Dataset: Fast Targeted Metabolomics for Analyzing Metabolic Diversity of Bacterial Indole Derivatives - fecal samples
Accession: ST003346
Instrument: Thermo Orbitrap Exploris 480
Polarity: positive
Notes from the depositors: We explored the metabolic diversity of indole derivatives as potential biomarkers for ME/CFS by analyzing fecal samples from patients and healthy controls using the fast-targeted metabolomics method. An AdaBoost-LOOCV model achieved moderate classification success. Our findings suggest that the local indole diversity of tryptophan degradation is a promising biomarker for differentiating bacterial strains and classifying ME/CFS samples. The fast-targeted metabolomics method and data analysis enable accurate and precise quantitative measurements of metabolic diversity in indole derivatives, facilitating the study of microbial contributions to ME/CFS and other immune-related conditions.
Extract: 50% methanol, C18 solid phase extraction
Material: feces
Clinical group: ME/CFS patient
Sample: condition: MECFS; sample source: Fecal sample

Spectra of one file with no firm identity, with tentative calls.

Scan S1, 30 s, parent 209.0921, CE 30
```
209.0935: 100 (precursor)
70.0656: 32 (C4H8N+)
181.0985: 24 (C9H13N2O2+ (CO lost))
110.0720: 24
137.0467: 22
164.1194: 20
94.0657: 20 (C6H8N+)
137.1083: 19 (C8H13N2+ (C2O3 lost))
192.0669: 16 (C10H10NO3+ (NH3 lost))
191.0826: 15 (C10H11N2O2+ (H2O lost))
84.0814: 14 (C5H10N+)
121.0292: 14 (C7H5O2+ (C3H8N2O lost))
136.0766: 13 (C8H10NO+ (C2H3NO2 lost))
87.0447: 12 (C4H7O2+)
123.0925: 11 (C7H11N2+ (C3H2O3 lost))
146.0610: 10 (C9H8NO+ (CH5NO2 lost))
163.0874: 10 (C9H11N2O+ (CH2O2 lost))
191.1192: 10
191.0714: 9
149.0607: 9 (C9H9O2+ (CH4N2O lost))
125.0436: 8
121.0656: 8 (C8H9O+ (C2H4N2O2 lost))
138.0925: 7 (C8H12NO+ (C2HNO2 lost))
123.0642: 6
123.0562: 6 (C6H7N2O+ (C4H6O2 lost))
124.0400: 6 (C6H6NO2+ (C4H7NO lost))
163.0770: 6
164.0717: 6 (C9H10NO2+ (CH3NO lost))
174.0564: 6 (C10H8NO2+ (H2O + NH3 lost))
132.0489: 6
84.0449: 6 (C4H6NO+)
150.0562: 5 (C8H8NO2+ (C2H5NO lost))
107.0499: 5 (C7H7O+)
163.0958: 4
122.0607: 4 (C7H8NO+ (C3H5NO2 lost))
135.0811: 4 (C9H11O+ (CH2N2O2 lost))
```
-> Likely formula C10H12N2O3 ([M+H]+, ion C10H13N2O3+). (p = 0.75)

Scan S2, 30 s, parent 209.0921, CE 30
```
209.0934: 100 (precursor)
70.0656: 25 (C4H8N+)
110.0719: 22
181.0984: 22 (C9H13N2O2+ (CO lost))
164.1192: 21
94.0657: 21 (C6H8N+)
137.0467: 20
137.1082: 17 (C8H13N2+ (C2O3 lost))
192.0669: 15 (C10H10NO3+ (NH3 lost))
191.0826: 14 (C10H11N2O2+ (H2O lost))
87.0445: 12 (C4H7O2+)
123.0924: 12 (C7H11N2+ (C3H2O3 lost))
149.0606: 12 (C9H9O2+ (CH4N2O lost))
84.0813: 12 (C5H10N+)
136.0767: 10 (C8H10NO+ (C2H3NO2 lost))
121.0656: 9 (C8H9O+ (C2H4N2O2 lost))
191.1191: 9
163.0874: 9 (C9H11N2O+ (CH2O2 lost))
146.0609: 9 (C9H8NO+ (CH5NO2 lost))
191.0712: 8
163.0768: 7
121.0292: 7 (C7H5O2+ (C3H8N2O lost))
84.0449: 7 (C4H6NO+)
124.0398: 6 (C6H6NO2+ (C4H7NO lost))
132.0488: 6
150.0559: 6 (C8H8NO2+ (C2H5NO lost))
125.0433: 6
174.0563: 6 (C10H8NO2+ (H2O + NH3 lost))
123.0560: 5 (C6H7N2O+ (C4H6O2 lost))
164.0717: 5 (C9H10NO2+ (CH3NO lost))
107.0496: 4 (C7H7O+)
123.0643: 4
122.0606: 4 (C7H8NO+ (C3H5NO2 lost))
120.0451: 4 (C7H6NO+ (C3H7NO2 lost))
138.0919: 4 (C8H12NO+ (C2HNO2 lost))
192.1140: 4
```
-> Likely formula C10H12N2O3 ([M+H]+, ion C10H13N2O3+). (p = 0.75)

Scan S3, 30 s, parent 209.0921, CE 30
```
209.0934: 100 (precursor)
70.0656: 27 (C4H8N+)
181.0985: 22 (C9H13N2O2+ (CO lost))
94.0657: 22 (C6H8N+)
110.0719: 21
137.1082: 20 (C8H13N2+ (C2O3 lost))
137.0467: 19
164.1193: 18
123.0924: 17 (C7H11N2+ (C3H2O3 lost))
192.0669: 16 (C10H10NO3+ (NH3 lost))
87.0446: 15 (C4H7O2+)
191.0826: 13 (C10H11N2O2+ (H2O lost))
84.0813: 12 (C5H10N+)
132.0488: 12
136.0767: 11 (C8H10NO+ (C2H3NO2 lost))
149.0606: 11 (C9H9O2+ (CH4N2O lost))
121.0656: 11 (C8H9O+ (C2H4N2O2 lost))
191.0713: 10
146.0609: 10 (C9H8NO+ (CH5NO2 lost))
191.1188: 8
121.0291: 8 (C7H5O2+ (C3H8N2O lost))
163.0875: 8 (C9H11N2O+ (CH2O2 lost))
163.0766: 7
123.0559: 6 (C6H7N2O+ (C4H6O2 lost))
174.0561: 6 (C10H8NO2+ (H2O + NH3 lost))
84.0449: 6 (C4H6NO+)
125.0434: 6
150.0557: 6 (C8H8NO2+ (C2H5NO lost))
138.0925: 5 (C8H12NO+ (C2HNO2 lost))
124.0402: 5 (C6H6NO2+ (C4H7NO lost))
120.0449: 5 (C7H6NO+ (C3H7NO2 lost))
164.0714: 5 (C9H10NO2+ (CH3NO lost))
107.0498: 4 (C7H7O+)
111.0451: 4 (C6H7O2+ (C4H6N2O lost))
148.1129: 4
166.0872: 3 (C9H12NO2+ (HNCO lost))
```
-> Likely formula C10H12N2O3 ([M+H]+, ion C10H13N2O3+). (p = 0.70)

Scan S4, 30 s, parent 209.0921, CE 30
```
209.0934: 100 (precursor)
132.0487: 26
94.0657: 25 (C6H8N+)
87.0446: 25 (C4H7O2+)
123.0924: 25 (C7H11N2+ (C3H2O3 lost))
70.0656: 22 (C4H8N+)
110.0720: 21
192.0669: 20 (C10H10NO3+ (NH3 lost))
181.0984: 18 (C9H13N2O2+ (CO lost))
164.1193: 17
137.0467: 16
137.1082: 16 (C8H13N2+ (C2O3 lost))
191.0826: 14 (C10H11N2O2+ (H2O lost))
146.0609: 13 (C9H8NO+ (CH5NO2 lost))
136.0766: 12 (C8H10NO+ (C2H3NO2 lost))
84.0813: 12 (C5H10N+)
149.0606: 10 (C9H9O2+ (CH4N2O lost))
191.1191: 9
121.0656: 9 (C8H9O+ (C2H4N2O2 lost))
191.0714: 9
163.0875: 8 (C9H11N2O+ (CH2O2 lost))
163.0766: 7
121.0293: 6 (C7H5O2+ (C3H8N2O lost))
150.0559: 6 (C8H8NO2+ (C2H5NO lost))
120.0451: 6 (C7H6NO+ (C3H7NO2 lost))
125.0434: 5
84.0450: 5 (C4H6NO+)
138.0922: 5 (C8H12NO+ (C2HNO2 lost))
123.0562: 5 (C6H7N2O+ (C4H6O2 lost))
174.0559: 5 (C10H8NO2+ (H2O + NH3 lost))
123.0640: 4
145.0660: 4
163.0961: 4
124.0401: 4 (C6H6NO2+ (C4H7NO lost))
164.0716: 4 (C9H10NO2+ (CH3NO lost))
122.0607: 4 (C7H8NO+ (C3H5NO2 lost))
```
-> Likely formula C10H12N2O3 ([M+H]+, ion C10H13N2O3+). (p = 0.71)

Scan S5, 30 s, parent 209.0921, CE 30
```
209.0934: 100 (precursor)
132.0486: 46
123.0924: 37 (C7H11N2+ (C3H2O3 lost))
87.0446: 37 (C4H7O2+)
94.0657: 26 (C6H8N+)
181.0984: 22 (C9H13N2O2+ (CO lost))
110.0719: 22
70.0656: 19 (C4H8N+)
137.1082: 19 (C8H13N2+ (C2O3 lost))
164.1193: 18
192.0668: 18 (C10H10NO3+ (NH3 lost))
191.0825: 16 (C10H11N2O2+ (H2O lost))
137.0466: 14
146.0610: 14 (C9H8NO+ (CH5NO2 lost))
149.0607: 13 (C9H9O2+ (CH4N2O lost))
136.0766: 13 (C8H10NO+ (C2H3NO2 lost))
84.0813: 13 (C5H10N+)
121.0656: 12 (C8H9O+ (C2H4N2O2 lost))
150.0559: 10 (C8H8NO2+ (C2H5NO lost))
163.0874: 10 (C9H11N2O+ (CH2O2 lost))
163.0764: 9
191.1191: 9
191.0713: 9
121.0291: 7 (C7H5O2+ (C3H8N2O lost))
174.0563: 6 (C10H8NO2+ (H2O + NH3 lost))
138.0922: 6 (C8H12NO+ (C2HNO2 lost))
84.0448: 6 (C4H6NO+)
124.0400: 6 (C6H6NO2+ (C4H7NO lost))
111.0446: 6 (C6H7O2+ (C4H6N2O lost))
122.0606: 5 (C7H8NO+ (C3H5NO2 lost))
164.0717: 5 (C9H10NO2+ (CH3NO lost))
123.0561: 5 (C6H7N2O+ (C4H6O2 lost))
107.0497: 5 (C7H7O+)
120.0451: 5 (C7H6NO+ (C3H7NO2 lost))
123.0641: 4
93.0703: 4 (C7H9+)
```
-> Likely formula C10H12N2O3 ([M+H]+, ion C10H13N2O3+). (p = 0.71)

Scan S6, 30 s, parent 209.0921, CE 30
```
209.0934: 100 (precursor)
132.0486: 75
87.0446: 54 (C4H7O2+)
123.0924: 49 (C7H11N2+ (C3H2O3 lost))
94.0657: 30 (C6H8N+)
181.0983: 25 (C9H13N2O2+ (CO lost))
110.0720: 22
192.0668: 22 (C10H10NO3+ (NH3 lost))
137.1082: 21 (C8H13N2+ (C2O3 lost))
70.0656: 20 (C4H8N+)
164.1193: 18
191.0826: 16 (C10H11N2O2+ (H2O lost))
149.0606: 16 (C9H9O2+ (CH4N2O lost))
137.0467: 15
121.0655: 15 (C8H9O+ (C2H4N2O2 lost))
136.0766: 14 (C8H10NO+ (C2H3NO2 lost))
146.0610: 12 (C9H8NO+ (CH5NO2 lost))
191.0713: 12
84.0812: 11 (C5H10N+)
191.1191: 10
163.0768: 10
163.0874: 9 (C9H11N2O+ (CH2O2 lost))
150.0560: 9 (C8H8NO2+ (C2H5NO lost))
174.0562: 8 (C10H8NO2+ (H2O + NH3 lost))
121.0293: 7 (C7H5O2+ (C3H8N2O lost))
135.0814: 6 (C9H11O+ (CH2N2O2 lost))
123.0640: 5
107.0498: 5 (C7H7O+)
124.0400: 5 (C6H6NO2+ (C4H7NO lost))
145.0655: 5
125.0433: 5
122.0608: 5 (C7H8NO+ (C3H5NO2 lost))
84.0450: 5 (C4H6NO+)
123.0561: 5 (C6H7N2O+ (C4H6O2 lost))
111.0450: 4 (C6H7O2+ (C4H6N2O lost))
148.1133: 4
```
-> Likely formula C10H12N2O3 ([M+H]+, ion C10H13N2O3+). (p = 0.71)

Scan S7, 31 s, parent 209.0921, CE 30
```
209.0935: 100 (precursor)
132.0486: 96
123.0925: 60 (C7H11N2+ (C3H2O3 lost))
87.0446: 60 (C4H7O2+)
94.0658: 25 (C6H8N+)
181.0983: 22 (C9H13N2O2+ (CO lost))
192.0670: 21 (C10H10NO3+ (NH3 lost))
70.0656: 20 (C4H8N+)
137.1083: 19 (C8H13N2+ (C2O3 lost))
110.0720: 17
164.1192: 17
149.0607: 16 (C9H9O2+ (CH4N2O lost))
191.0827: 15 (C10H11N2O2+ (H2O lost))
121.0656: 13 (C8H9O+ (C2H4N2O2 lost))
146.0610: 12 (C9H8NO+ (CH5NO2 lost))
137.0467: 11
163.0876: 11 (C9H11N2O+ (CH2O2 lost))
191.0714: 10
84.0814: 10 (C5H10N+)
136.0768: 10 (C8H10NO+ (C2H3NO2 lost))
163.0764: 10
150.0561: 8 (C8H8NO2+ (C2H5NO lost))
174.0562: 6 (C10H8NO2+ (H2O + NH3 lost))
191.1191: 6
107.0498: 6 (C7H7O+)
135.0814: 5 (C9H11O+ (CH2N2O2 lost))
111.0447: 5 (C6H7O2+ (C4H6N2O lost))
121.0292: 5 (C7H5O2+ (C3H8N2O lost))
123.0561: 5 (C6H7N2O+ (C4H6O2 lost))
123.0644: 5
120.0452: 5 (C7H6NO+ (C3H7NO2 lost))
125.0431: 5
122.0607: 5 (C7H8NO+ (C3H5NO2 lost))
84.0450: 5 (C4H6NO+)
138.0923: 4 (C8H12NO+ (C2HNO2 lost))
164.0718: 4 (C9H10NO2+ (CH3NO lost))
```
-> Likely formula C10H12N2O3 ([M+H]+, ion C10H13N2O3+). (p = 0.71)

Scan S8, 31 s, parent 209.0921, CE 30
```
132.0486: 100
209.0935: 80 (precursor)
87.0446: 61 (C4H7O2+)
123.0924: 58 (C7H11N2+ (C3H2O3 lost))
94.0657: 21 (C6H8N+)
181.0982: 20 (C9H13N2O2+ (CO lost))
137.1082: 19 (C8H13N2+ (C2O3 lost))
70.0656: 17 (C4H8N+)
110.0720: 17
192.0670: 15 (C10H10NO3+ (NH3 lost))
191.0828: 13 (C10H11N2O2+ (H2O lost))
149.0608: 12 (C9H9O2+ (CH4N2O lost))
164.1192: 12
121.0656: 12 (C8H9O+ (C2H4N2O2 lost))
163.0876: 11 (C9H11N2O+ (CH2O2 lost))
191.0715: 10
136.0765: 10 (C8H10NO+ (C2H3NO2 lost))
163.0764: 9
84.0813: 8 (C5H10N+)
146.0610: 8 (C9H8NO+ (CH5NO2 lost))
137.0466: 7
174.0564: 6 (C10H8NO2+ (H2O + NH3 lost))
191.1190: 6
107.0500: 5 (C7H7O+)
150.0562: 5 (C8H8NO2+ (C2H5NO lost))
124.0400: 5 (C6H6NO2+ (C4H7NO lost))
138.0921: 4 (C8H12NO+ (C2HNO2 lost))
84.0449: 4 (C4H6NO+)
123.0561: 4
111.0449: 4
125.0434: 4
192.1031: 4
120.0452: 4
123.0643: 4
164.0718: 4
163.0960: 4
```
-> Likely formula C10H12N2O3 ([M+H]+, ion C10H13N2O3+). (p = 0.71)
